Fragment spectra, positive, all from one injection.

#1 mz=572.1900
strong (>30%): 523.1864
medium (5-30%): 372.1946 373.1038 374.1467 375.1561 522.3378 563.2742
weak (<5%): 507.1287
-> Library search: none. Tentative formulas, best first: C27H35NNaO9S+, score 0.10. Elutes at 11.1 min.

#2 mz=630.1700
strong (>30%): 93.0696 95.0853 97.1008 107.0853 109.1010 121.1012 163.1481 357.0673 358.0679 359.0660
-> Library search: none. Tentative formulas, best first: C23H38NO15P2+, score 0.22. Fragments with one fitting formula: 163.1481 C12H19+, 121.1012 C9H13+, 109.1010 C8H13+, 107.0853 C8H11+, 97.1008 C7H13+, 95.0853 C7H11+, 93.0696 C7H9+. Elutes at 17.8 min.

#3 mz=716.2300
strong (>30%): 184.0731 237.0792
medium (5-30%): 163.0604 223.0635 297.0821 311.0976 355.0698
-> Reads as siloxane background ion. Estimated probability 0.95. Elutes at 17.9 min.

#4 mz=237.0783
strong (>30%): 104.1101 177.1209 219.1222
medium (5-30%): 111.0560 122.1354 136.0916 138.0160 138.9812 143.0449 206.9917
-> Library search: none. Formula: undetermined. Elutes at 22.5 min.

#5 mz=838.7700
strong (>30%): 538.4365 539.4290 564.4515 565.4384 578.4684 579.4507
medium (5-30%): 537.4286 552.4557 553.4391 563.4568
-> Tentative composition C52H102NO6+. What was isolated is the M+2 isotope of that ion. Elutes at 27.9 min.

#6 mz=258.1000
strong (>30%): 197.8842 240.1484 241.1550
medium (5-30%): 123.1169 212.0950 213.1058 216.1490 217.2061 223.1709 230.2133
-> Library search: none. Formula: undetermined. Mass differences fit CH2O2 to 212.0950. Fragments with one fitting formula: 123.1169 C9H15+. Elutes at 32.0 min.

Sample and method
Species: Homo sapiens
Instrument: LTQ Velos ETD
Clinical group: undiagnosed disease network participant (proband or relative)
Method: LC-MS/MS lipidomics, positive mode
Material: blood plasma
Study: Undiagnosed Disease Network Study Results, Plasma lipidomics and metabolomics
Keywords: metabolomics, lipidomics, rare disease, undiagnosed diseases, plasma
